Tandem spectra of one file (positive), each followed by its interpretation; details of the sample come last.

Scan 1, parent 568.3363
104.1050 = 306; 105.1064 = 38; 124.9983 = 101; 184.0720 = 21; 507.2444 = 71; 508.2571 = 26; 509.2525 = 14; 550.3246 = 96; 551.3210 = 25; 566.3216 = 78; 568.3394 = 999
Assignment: The ion is C30H51NO7P+. It comes off at 559 s.

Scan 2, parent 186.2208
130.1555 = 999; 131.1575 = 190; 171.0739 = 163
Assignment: Best ion formula, uncertain: C12H28N+. Some main peaks are unassigned, so the spectrum may be mixed. It comes off at 584 s.

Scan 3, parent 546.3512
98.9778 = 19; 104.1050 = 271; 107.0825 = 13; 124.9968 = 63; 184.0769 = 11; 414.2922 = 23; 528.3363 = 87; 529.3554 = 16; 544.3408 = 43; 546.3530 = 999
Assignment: The ion is C28H53NO7P+. It comes off at 578 s.

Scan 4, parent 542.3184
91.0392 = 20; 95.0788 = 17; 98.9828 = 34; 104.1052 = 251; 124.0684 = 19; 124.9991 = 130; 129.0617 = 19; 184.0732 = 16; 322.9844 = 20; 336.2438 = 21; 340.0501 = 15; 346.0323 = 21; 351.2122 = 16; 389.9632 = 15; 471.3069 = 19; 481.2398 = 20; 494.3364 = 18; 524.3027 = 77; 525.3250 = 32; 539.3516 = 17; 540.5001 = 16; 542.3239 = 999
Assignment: Best ion formula, uncertain: C28H49NO7P+. It comes off at 539 s.

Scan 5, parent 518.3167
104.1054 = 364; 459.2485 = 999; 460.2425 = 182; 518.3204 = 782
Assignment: The ion is C24H50NNaO7P+. This scan alone may not settle the call. It comes off at 586 s.

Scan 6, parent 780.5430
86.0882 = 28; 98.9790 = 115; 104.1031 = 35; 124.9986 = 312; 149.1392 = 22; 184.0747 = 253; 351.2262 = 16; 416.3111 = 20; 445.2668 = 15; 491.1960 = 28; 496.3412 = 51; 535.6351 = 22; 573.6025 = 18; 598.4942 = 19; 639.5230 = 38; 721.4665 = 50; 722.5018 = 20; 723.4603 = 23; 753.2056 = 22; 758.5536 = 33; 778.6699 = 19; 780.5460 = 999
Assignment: Best ion formula, uncertain: C44H79NO8P+. Class: Glycerophospholipids. It comes off at 602 s.
Peaks:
- m/z 780.5460 C44H79NO8P+ (precursor)
- m/z 445.2668 C23H42O6P+
- m/z 351.2262 C17H36O5P+
- m/z 184.0747 C12H10NO+
- m/z 124.9986 C2H6O4P+

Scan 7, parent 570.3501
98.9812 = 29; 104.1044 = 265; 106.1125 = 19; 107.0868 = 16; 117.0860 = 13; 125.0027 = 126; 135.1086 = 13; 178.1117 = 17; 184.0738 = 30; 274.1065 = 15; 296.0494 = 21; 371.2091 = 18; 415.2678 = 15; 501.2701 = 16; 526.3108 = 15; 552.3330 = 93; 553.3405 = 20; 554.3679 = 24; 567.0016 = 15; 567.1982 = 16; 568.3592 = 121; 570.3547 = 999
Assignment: The ion is C30H53NO7P+. It comes off at 572 s.

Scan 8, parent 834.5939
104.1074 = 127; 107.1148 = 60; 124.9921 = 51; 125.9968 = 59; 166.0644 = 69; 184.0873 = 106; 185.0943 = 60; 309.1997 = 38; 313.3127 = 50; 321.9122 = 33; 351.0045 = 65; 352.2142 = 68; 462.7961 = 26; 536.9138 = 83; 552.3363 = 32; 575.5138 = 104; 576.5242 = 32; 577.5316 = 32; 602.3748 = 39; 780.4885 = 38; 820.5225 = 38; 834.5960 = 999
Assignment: Best ion formula, uncertain: C48H85NO8P+. This scan alone may not settle the call. It comes off at 617 s.

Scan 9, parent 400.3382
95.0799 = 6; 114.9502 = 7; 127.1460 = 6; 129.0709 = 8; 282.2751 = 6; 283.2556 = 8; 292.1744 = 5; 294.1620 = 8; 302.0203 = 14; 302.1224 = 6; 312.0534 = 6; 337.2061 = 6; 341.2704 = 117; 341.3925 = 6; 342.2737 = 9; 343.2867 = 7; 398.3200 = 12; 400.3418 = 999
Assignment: The ion is C23H46NO4+. It comes off at 567 s.

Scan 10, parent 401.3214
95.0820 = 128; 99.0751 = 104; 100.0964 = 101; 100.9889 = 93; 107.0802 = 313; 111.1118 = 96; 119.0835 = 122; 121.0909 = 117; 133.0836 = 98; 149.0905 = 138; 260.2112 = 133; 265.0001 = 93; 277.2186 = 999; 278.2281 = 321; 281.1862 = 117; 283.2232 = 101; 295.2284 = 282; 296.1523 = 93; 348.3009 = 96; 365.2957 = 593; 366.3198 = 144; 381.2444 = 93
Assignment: By mass alone: 149.0905 C5H13N2O3+, 107.0802 C3H11N2O2+. No formula scored well. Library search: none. It comes off at 629 s.

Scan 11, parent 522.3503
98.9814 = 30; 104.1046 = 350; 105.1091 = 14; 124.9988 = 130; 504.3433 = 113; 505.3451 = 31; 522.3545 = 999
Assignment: The ion is C26H53NO7P+. It comes off at 592 s.

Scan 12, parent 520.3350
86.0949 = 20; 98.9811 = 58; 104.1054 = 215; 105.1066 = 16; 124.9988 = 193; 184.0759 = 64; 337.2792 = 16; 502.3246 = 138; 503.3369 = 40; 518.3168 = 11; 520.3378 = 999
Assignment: A weak lead: LPC 18:2, C26H50NO7P, [M+H]+. It comes off at 556 s.
Peaks:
- m/z 520.3378 C26H51NO7P+ (precursor)
- m/z 502.3246 C26H49NO6P+
- m/z 124.9988 C2H6O4P+
- m/z 104.1054 C5H14NO+
- m/z 86.0949 C5H12N+

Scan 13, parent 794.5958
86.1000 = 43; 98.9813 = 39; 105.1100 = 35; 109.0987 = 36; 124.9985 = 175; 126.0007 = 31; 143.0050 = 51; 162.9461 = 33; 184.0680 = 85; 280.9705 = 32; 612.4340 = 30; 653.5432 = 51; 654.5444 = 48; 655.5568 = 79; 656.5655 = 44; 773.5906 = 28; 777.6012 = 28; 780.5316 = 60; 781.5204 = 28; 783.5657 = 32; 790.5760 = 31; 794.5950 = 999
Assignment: A weak lead: PC O-38:5, C46H84NO7P, [M+H]+. It comes off at 633 s.

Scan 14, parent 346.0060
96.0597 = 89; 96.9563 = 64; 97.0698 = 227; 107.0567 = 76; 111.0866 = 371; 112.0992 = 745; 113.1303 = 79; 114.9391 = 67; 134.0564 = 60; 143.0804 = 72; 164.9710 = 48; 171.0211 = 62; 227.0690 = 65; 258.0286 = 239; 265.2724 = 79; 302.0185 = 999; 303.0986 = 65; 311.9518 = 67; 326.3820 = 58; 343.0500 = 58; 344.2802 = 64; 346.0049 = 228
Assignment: Mass differences fit CO2 to 302.0185. By mass alone: 143.0804 C6H11N2O2+. No formula scored well. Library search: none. It comes off at 538 s.

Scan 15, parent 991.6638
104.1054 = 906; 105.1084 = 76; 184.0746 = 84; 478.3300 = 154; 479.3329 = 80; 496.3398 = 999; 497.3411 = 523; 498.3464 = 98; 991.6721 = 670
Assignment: Best ion formula, uncertain: C48H101N2O14P2+. Class: Glycerophospholipids. It comes off at 583 s.
Peaks:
- m/z 991.6721 C48H101N2O14P2+ (precursor)
- m/z 478.3300 C31H44NO3+
- m/z 184.0746 C12H10NO+
- m/z 104.1054 C5H14NO+

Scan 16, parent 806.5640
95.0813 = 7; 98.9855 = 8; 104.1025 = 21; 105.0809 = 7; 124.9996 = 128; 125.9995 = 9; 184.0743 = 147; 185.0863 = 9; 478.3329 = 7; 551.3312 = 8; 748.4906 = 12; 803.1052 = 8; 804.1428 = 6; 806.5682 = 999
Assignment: Ion C46H81NO8P+, likely [M+H]+ of C46H80NO8P; structure open. Class: Glycerophospholipids. It comes off at 637 s.
Peaks:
- m/z 806.5682 C46H81NO8P+ (precursor)
- m/z 748.4906 C42H71NO8P+
- m/z 184.0743 C12H10NO+
- m/z 124.9996 C2H6O4P+

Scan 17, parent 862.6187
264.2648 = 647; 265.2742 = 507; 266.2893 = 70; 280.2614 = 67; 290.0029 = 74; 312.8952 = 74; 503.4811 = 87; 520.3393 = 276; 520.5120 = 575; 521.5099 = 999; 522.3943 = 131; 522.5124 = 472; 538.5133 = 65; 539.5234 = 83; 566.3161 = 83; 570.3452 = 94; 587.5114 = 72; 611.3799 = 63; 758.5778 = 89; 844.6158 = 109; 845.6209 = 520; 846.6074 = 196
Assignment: The ion is C46H88NO13+. This scan alone may not settle the call. It comes off at 573 s.

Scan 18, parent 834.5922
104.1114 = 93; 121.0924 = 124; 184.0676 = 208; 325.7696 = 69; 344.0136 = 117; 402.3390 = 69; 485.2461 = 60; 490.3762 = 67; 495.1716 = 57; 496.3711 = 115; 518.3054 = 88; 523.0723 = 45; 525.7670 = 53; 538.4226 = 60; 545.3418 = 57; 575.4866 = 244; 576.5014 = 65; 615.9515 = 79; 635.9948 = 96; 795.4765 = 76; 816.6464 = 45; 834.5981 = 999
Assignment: Best ion formula, uncertain: C48H85NO8P+. It comes off at 590 s.

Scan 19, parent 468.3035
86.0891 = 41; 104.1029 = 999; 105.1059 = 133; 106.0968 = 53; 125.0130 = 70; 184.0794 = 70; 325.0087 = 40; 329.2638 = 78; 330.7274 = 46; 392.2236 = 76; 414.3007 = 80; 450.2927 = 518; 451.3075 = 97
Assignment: Mass differences fit H2O to 450.2927. By mass alone: 106.0968 C3H12N3O+. No formula scored well. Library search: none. It comes off at 535 s.

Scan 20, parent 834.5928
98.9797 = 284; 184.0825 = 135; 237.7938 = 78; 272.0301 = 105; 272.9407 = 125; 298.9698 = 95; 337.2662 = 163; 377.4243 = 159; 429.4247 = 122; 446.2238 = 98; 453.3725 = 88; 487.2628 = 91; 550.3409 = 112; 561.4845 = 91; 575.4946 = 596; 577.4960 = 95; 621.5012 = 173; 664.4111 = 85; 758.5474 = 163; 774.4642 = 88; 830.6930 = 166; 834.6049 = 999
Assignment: Best ion formula, uncertain: C48H85NO8P+. This scan alone may not settle the call. It comes off at 608 s.

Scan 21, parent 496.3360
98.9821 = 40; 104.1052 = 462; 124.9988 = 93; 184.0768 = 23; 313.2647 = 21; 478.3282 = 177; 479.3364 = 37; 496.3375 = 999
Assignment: The ion is C24H51NO7P+. It comes off at 604 s.

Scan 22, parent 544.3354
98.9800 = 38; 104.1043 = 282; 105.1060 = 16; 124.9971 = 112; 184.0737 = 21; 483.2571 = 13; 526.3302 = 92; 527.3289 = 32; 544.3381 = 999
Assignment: The ion is C28H51NO7P+. This scan alone may not settle the call. It comes off at 556 s.

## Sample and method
Sample origin: Homo sapiens
Acquired on: micrOTOF-Q II
Study design: Cells infected with SARS-CoV-2 are studied by metabolomics and lipidomics using HPLC-MS to find biomarkers of the inflammatory condition.
Data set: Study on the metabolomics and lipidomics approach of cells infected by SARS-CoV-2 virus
